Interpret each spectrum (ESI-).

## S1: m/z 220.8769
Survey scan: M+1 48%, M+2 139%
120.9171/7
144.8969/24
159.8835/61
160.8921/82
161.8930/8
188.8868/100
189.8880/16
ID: Likely inorganic or metal-containing ion. Estimated probability 0.80. Retention time: 17.1 min. Energy setting: 21.5.

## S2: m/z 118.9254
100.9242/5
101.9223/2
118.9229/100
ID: Likely inorganic or metal-containing ion. This scan alone may not settle the call. Estimated probability 0.78. Retention time: 17.2 min. Energy setting: 21.5.

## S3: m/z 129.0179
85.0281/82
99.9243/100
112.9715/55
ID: Likely inorganic or metal-containing ion. This scan alone may not settle the call. Estimated probability 0.78. The spectrum may be mixed. Retention time: 17.1 min. Energy setting: 21.5.

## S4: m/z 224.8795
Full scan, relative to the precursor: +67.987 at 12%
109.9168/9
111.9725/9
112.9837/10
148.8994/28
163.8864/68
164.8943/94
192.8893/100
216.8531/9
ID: Likely inorganic or metal-containing ion. Estimated probability 0.80. Retention time: 17.2 min. Energy setting: 21.5.

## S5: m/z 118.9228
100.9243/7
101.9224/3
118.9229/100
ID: Likely inorganic or metal-containing ion. This scan alone may not settle the call. Estimated probability 0.78. Retention time: 17.2 min. Energy setting: 21.5.

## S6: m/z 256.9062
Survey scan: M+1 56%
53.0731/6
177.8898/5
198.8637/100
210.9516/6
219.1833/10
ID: Likely inorganic or metal-containing ion. This scan alone may not settle the call. Estimated probability 0.78. Retention time: 17.2 min. Energy setting: 21.5.

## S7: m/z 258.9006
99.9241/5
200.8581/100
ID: Likely inorganic or metal-containing ion. This scan alone may not settle the call. Estimated probability 0.78. Retention time: 17.2 min. Energy setting: 21.5.

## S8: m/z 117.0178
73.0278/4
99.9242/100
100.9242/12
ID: Likely inorganic or metal-containing ion. This scan alone may not settle the call. Estimated probability 0.78. The spectrum may be mixed. Retention time: 17.1 min. Energy setting: 21.5.

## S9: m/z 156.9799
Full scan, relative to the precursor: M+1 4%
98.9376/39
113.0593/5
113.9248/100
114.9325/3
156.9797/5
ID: Likely inorganic or metal-containing ion. Estimated probability 0.80. Retention time: 17.1 min. Energy setting: 21.5.

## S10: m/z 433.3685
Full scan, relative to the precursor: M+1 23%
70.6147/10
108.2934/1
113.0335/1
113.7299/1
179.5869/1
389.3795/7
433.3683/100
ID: Ion formula C28H49O3-; adduct and structure open. This scan alone may not settle the call. Retention time: 17.1 min. Energy setting: 21.5.

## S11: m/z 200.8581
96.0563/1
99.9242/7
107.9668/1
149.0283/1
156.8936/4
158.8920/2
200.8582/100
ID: Likely inorganic or metal-containing ion. Estimated probability 0.80. Retention time: 17.2 min. Energy setting: 21.5.

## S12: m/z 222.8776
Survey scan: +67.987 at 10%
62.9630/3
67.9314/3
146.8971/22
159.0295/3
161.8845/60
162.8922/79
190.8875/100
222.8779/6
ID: Likely inorganic or metal-containing ion. Estimated probability 0.80. Retention time: 17.2 min. Energy setting: 21.5.

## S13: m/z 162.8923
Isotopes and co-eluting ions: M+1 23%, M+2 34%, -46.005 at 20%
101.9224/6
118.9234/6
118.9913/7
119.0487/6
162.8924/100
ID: Likely inorganic or metal-containing ion. This scan alone may not settle the call. Estimated probability 0.78. Retention time: 17.2 min. Energy setting: 21.5.

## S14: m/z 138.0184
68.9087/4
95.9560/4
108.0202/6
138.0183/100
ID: Likely inorganic or metal-containing ion. This scan alone may not settle the call. Estimated probability 0.78. Retention time: 17.2 min. Energy setting: 21.5.

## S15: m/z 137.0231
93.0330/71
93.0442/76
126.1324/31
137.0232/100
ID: Likely inorganic or metal-containing ion. This scan alone may not settle the call. Estimated probability 0.78. The spectrum may be mixed. Retention time: 17.2 min. Energy setting: 21.5.

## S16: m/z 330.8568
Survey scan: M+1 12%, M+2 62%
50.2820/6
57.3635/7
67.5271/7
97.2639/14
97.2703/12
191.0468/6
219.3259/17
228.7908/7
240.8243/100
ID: Likely inorganic or metal-containing ion. This scan alone may not settle the call. Estimated probability 0.78. Retention time: 17.2 min. Energy setting: 21.5.

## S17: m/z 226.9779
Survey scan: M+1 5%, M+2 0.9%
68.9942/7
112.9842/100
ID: Likely inorganic or metal-containing ion. Estimated probability 0.65. Retention time: 17.2 min. Energy setting: 21.5.

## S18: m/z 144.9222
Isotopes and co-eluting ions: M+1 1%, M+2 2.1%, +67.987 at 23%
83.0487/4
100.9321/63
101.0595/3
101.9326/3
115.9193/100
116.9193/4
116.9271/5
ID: Likely inorganic or metal-containing ion. Estimated probability 0.80. Retention time: 17.1 min. Energy setting: 21.5.

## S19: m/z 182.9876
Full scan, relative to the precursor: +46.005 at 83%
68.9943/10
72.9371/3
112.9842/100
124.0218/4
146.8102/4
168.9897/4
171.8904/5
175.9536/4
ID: Likely inorganic or metal-containing ion. Estimated probability 0.65. Retention time: 17.1 min. Energy setting: 21.5.

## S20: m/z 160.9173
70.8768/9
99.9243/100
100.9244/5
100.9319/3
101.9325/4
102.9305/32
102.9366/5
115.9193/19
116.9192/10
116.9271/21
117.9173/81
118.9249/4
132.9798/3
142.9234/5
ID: Likely inorganic or metal-containing ion. Estimated probability 0.80. The spectrum may be mixed. Retention time: 17.2 min. Energy setting: 21.5.

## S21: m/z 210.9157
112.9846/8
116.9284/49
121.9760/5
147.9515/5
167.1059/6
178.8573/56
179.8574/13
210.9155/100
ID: Likely inorganic or metal-containing ion. Estimated probability 0.80. Retention time: 17.1 min. Energy setting: 21.5.

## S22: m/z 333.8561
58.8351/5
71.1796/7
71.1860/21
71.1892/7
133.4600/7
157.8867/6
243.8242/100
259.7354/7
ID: Likely inorganic or metal-containing ion. This scan alone may not settle the call. Estimated probability 0.78. Retention time: 17.2 min. Energy setting: 21.5.

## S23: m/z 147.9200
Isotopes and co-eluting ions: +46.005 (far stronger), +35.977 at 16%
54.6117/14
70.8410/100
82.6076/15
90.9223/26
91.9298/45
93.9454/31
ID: Likely inorganic or metal-containing ion. This scan alone may not settle the call. Estimated probability 0.78. Retention time: 17.1 min. Energy setting: 21.5.

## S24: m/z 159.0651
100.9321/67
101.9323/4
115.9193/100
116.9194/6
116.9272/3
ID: Likely inorganic or metal-containing ion. Estimated probability 0.80. The spectrum may be mixed. Retention time: 17.1 min. Energy setting: 21.5.

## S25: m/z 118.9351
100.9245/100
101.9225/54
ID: Likely inorganic or metal-containing ion. This scan alone may not settle the call. Estimated probability 0.78. The spectrum may be mixed. Retention time: 17.2 min. Energy setting: 21.5.

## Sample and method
Sample origin: Solanum lycopersicum
MS platform: Thermo Q Exactive Plus Orbitrap
Preparation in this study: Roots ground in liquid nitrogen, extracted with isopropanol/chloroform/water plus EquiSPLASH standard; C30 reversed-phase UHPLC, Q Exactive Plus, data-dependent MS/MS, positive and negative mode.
Run details: strain: Moneymaker; method: C30 reversed phase, negative mode; extract: isopropanol/chloroform/methanol lipid extraction; material: roots; treatment: hypoxia (48 h waterlogging)
Study: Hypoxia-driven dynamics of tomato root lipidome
